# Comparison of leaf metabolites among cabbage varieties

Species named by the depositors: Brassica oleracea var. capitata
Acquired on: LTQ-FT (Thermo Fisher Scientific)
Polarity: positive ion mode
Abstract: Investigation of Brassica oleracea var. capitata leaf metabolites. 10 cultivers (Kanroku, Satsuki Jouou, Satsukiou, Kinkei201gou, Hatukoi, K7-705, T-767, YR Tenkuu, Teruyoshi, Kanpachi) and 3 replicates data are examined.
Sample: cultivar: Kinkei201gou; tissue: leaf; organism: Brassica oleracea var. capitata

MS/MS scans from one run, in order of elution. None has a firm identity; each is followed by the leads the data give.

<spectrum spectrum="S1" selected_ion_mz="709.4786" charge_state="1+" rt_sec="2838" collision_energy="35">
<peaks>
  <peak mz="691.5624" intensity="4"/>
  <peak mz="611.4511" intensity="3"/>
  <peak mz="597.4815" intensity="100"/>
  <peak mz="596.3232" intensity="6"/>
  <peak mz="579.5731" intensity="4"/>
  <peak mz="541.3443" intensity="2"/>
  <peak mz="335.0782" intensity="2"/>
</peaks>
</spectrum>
Best ion formula, uncertain: C40H70O8P+. This scan alone may not settle the call.
Chance of each structure for C40H69O8P [M+H]+: CCC=CCC=CCC=CCC=CCCCCCCCCC(=O)OC(COC(=O)CCCCCCCC=CCCCC)COP(=O)(O)OC (0.11); CCC=CCC=CCC=CCCCCCCCCCC(=O)OC(COC(=O)CCCCCCCC=CCC=CCCC)COP(=O)(O)OC (0.06); CCC=CCC=CCC=CCCCCCC(=O)OC(COC(=O)CCCCCCCCCC=CCC=CCCCCC)COP(=O)(O)OC (0.05); CCC=CCC=CCC=CCCCCCCCC(=O)OC(COC(=O)CCCCCCCC=CCC=CCCCCC)COP(=O)(O)OC (0.05); CCC=CCC=CCC=CCC=CCCCCCCC(=O)OC(COC(=O)CCCCCCCC=CCCCCCC)COP(=O)(O)OC (0.04); none of these (0.69)

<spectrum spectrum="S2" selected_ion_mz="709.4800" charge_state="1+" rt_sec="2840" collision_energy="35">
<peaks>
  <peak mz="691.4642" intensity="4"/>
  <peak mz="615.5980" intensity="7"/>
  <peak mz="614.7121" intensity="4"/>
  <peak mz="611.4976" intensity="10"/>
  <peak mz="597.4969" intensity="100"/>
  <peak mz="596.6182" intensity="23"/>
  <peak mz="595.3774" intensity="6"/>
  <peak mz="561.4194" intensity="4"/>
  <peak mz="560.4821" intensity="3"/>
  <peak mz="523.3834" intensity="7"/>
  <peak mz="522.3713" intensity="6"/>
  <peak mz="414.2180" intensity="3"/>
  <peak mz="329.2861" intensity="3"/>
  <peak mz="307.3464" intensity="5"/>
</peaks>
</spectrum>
Best ion formula, uncertain: C40H70O8P+. This scan alone may not settle the call.

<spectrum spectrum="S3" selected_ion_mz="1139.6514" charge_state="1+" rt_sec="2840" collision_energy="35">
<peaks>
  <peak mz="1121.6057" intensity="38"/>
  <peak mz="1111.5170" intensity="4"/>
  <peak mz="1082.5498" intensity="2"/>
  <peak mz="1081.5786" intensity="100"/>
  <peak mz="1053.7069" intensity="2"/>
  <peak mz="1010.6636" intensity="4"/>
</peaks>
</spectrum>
[M+K]+ of C60H92N8O11; a weak lead is Aureobasidin A, CCC(C)C1NC(=O)C2CCCN2C(=O)C(Cc2ccccc2)N(C)C(=O)C(Cc2ccccc2)NC(=O)C(C(C)C)N(C)C(=O)C(C(C)CC)OC(=O)C(C(C)(C)O)N(C)C(=O)C(CC(C)C)NC(=O)C(C(C)C)N(C)C1=O or something close to it. This ion alone may not settle the call.
Peak formulas, by exact mass: 1081.5786 C56H82KN8O11+

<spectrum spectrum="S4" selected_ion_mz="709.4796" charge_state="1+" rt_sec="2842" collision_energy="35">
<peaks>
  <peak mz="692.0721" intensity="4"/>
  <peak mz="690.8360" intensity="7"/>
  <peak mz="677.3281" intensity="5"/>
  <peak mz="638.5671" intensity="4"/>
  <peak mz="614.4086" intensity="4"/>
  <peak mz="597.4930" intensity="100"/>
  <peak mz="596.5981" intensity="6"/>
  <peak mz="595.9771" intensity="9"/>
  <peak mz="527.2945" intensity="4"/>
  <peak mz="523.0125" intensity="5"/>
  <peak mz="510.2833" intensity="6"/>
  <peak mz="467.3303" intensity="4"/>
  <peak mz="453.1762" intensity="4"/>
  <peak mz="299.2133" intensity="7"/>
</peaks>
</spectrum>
Best ion formula, uncertain: C40H70O8P+. This scan alone may not settle the call.
Peak formulas, by exact mass: 467.3303 C27H48O4P+; 597.4930 C39H65O4+
Chance of each structure for C40H69O8P [M+H]+: CCC=CCC=CCC=CCC=CCCCCCCCCC(=O)OC(COC(=O)CCCCCCCC=CCCCC)COP(=O)(O)OC (0.11); CCC=CCC=CCC=CCCCCCCCCCC(=O)OC(COC(=O)CCCCCCCC=CCC=CCCC)COP(=O)(O)OC (0.06); CCC=CCC=CCC=CCCCCCC(=O)OC(COC(=O)CCCCCCCCCC=CCC=CCCCCC)COP(=O)(O)OC (0.05); CCC=CCC=CCC=CCCCCCCCC(=O)OC(COC(=O)CCCCCCCC=CCC=CCCCCC)COP(=O)(O)OC (0.05); CCC=CCC=CCC=CCC=CCCCCCCC(=O)OC(COC(=O)CCCCCCCC=CCCCCCC)COP(=O)(O)OC (0.04); none of these (0.69)

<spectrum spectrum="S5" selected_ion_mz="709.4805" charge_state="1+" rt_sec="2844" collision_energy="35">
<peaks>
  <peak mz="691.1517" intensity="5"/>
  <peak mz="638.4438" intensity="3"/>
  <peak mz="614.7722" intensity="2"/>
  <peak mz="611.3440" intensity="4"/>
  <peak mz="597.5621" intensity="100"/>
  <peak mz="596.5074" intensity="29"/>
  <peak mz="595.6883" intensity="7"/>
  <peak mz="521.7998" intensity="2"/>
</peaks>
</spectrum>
Best ion formula, uncertain: C40H70O8P+. This scan alone may not settle the call. Much of the strong signal is not assigned to this ion.

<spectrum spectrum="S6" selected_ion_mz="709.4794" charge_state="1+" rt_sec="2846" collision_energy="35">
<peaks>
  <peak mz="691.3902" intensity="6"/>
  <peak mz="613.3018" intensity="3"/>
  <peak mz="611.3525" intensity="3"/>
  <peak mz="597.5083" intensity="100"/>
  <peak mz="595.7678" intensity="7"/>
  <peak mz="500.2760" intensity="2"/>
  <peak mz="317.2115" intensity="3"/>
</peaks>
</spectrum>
Best ion formula, uncertain: C40H70O8P+. This scan alone may not settle the call.

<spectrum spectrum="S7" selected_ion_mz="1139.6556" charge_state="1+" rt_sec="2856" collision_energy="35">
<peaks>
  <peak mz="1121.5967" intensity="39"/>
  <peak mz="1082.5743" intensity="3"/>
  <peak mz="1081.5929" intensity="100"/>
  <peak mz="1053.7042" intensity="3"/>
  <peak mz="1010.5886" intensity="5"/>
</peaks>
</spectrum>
[M+K]+ of C60H92N8O11; a weak lead is Aureobasidin A, CCC(C)C1NC(=O)C2CCCN2C(=O)C(Cc2ccccc2)N(C)C(=O)C(Cc2ccccc2)NC(=O)C(C(C)C)N(C)C(=O)C(C(C)CC)OC(=O)C(C(C)(C)O)N(C)C(=O)C(CC(C)C)NC(=O)C(C(C)C)N(C)C1=O or something close to it. This ion alone may not settle the call.
Peak formulas, by exact mass: 1081.5929 C58H86KN6O11+

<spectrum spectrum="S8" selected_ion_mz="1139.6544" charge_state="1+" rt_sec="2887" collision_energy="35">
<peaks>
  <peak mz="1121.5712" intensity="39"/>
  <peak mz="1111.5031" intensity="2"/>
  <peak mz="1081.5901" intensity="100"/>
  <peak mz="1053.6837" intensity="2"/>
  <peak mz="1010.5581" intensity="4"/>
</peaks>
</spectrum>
[M+K]+ of C60H92N8O11; a weak lead is Aureobasidin A, CCC(C)C1NC(=O)C2CCCN2C(=O)C(Cc2ccccc2)N(C)C(=O)C(Cc2ccccc2)NC(=O)C(C(C)C)N(C)C(=O)C(C(C)CC)OC(=O)C(C(C)(C)O)N(C)C(=O)C(CC(C)C)NC(=O)C(C(C)C)N(C)C1=O or something close to it. This ion alone may not settle the call.
Peak formulas, by exact mass: 1081.5901 C58H86KN6O11+

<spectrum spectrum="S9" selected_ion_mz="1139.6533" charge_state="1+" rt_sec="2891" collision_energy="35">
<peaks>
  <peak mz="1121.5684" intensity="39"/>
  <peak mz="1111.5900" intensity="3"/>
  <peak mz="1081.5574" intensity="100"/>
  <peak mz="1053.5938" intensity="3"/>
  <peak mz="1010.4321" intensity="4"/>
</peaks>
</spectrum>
Best ion formula, uncertain: C60H92KN8O11+. This ion alone may not settle the call. Much of the strong signal is not assigned to this ion.

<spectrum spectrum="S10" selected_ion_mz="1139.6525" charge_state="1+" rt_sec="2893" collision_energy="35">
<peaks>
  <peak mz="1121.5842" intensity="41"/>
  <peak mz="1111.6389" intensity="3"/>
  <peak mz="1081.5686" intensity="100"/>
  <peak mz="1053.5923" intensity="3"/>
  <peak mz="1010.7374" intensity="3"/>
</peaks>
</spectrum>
[M+K]+ of C60H92N8O11; a weak lead is Aureobasidin A, CCC(C)C1NC(=O)C2CCCN2C(=O)C(Cc2ccccc2)N(C)C(=O)C(Cc2ccccc2)NC(=O)C(C(C)C)N(C)C(=O)C(C(C)CC)OC(=O)C(C(C)(C)O)N(C)C(=O)C(CC(C)C)NC(=O)C(C(C)C)N(C)C1=O or something close to it. This ion alone may not settle the call.
Peak formulas, by exact mass: 1081.5686 C56H82KN8O11+

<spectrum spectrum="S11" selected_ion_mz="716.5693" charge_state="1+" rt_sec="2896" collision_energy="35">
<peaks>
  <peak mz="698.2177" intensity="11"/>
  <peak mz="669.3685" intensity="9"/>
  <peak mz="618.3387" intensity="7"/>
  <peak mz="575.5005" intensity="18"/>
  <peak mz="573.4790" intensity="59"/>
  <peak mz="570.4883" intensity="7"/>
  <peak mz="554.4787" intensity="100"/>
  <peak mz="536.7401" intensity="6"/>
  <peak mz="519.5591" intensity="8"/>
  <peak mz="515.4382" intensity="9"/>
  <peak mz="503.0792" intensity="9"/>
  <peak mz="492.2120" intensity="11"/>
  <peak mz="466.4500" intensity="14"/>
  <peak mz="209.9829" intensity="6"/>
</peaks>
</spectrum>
Best ion formula, uncertain: C40H78NO9+. This scan alone may not settle the call.
Peak formulas, by exact mass: 554.4787 C33H64NO5+; 570.4883 C37H64NO3+; 575.5005 C37H67O4+

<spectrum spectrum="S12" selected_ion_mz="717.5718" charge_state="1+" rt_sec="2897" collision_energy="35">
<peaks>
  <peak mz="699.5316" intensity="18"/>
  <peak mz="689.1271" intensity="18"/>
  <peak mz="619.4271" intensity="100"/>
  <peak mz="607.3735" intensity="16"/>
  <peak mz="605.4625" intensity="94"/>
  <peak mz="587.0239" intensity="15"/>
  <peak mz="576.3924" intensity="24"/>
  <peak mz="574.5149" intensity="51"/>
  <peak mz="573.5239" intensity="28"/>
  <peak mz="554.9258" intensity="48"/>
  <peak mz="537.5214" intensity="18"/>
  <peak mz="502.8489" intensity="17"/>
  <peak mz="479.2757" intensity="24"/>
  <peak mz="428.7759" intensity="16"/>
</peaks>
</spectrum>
Best ion formula, uncertain: C40H78NO9+. What was isolated is the M+1 isotope of that ion.

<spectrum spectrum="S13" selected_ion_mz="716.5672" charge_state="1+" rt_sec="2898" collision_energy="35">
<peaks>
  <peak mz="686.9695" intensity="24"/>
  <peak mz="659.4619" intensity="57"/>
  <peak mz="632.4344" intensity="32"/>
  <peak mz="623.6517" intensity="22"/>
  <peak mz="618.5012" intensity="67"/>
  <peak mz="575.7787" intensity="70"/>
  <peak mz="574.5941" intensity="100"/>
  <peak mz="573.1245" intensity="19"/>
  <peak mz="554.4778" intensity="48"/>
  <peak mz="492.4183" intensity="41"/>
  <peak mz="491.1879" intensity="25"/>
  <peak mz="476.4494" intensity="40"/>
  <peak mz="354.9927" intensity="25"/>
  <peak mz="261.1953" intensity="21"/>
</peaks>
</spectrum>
Best ion formula, uncertain: C40H78NO9+. This scan alone may not settle the call.
Peak formulas, by exact mass: 476.4494 C31H58NO2+; 554.4778 C33H64NO5+

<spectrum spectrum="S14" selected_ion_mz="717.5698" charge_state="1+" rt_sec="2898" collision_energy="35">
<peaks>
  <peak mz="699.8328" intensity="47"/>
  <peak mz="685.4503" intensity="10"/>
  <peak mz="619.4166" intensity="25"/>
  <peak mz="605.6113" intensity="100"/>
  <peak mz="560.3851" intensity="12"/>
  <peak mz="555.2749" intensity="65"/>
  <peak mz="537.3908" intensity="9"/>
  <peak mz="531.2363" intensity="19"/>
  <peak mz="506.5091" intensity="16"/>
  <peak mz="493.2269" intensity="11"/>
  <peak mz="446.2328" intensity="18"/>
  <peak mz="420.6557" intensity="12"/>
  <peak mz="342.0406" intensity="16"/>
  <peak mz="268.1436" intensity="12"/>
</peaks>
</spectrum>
Best ion formula, uncertain: C40H78NO9+. What was isolated is the M+1 isotope of that ion.

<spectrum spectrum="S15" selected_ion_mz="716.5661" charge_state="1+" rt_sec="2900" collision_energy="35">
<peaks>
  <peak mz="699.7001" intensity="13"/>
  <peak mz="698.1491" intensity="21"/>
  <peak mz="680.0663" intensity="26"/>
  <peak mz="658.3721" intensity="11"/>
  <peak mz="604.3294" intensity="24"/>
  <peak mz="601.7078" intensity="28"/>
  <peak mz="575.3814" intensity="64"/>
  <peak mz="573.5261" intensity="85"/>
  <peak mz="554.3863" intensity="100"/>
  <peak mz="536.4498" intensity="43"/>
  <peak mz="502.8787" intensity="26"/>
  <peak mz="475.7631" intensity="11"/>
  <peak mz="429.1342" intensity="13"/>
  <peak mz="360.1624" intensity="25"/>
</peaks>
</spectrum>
Best ion formula, uncertain: C40H78NO9+. This scan alone may not settle the call. Much of the strong signal is not assigned to this ion.
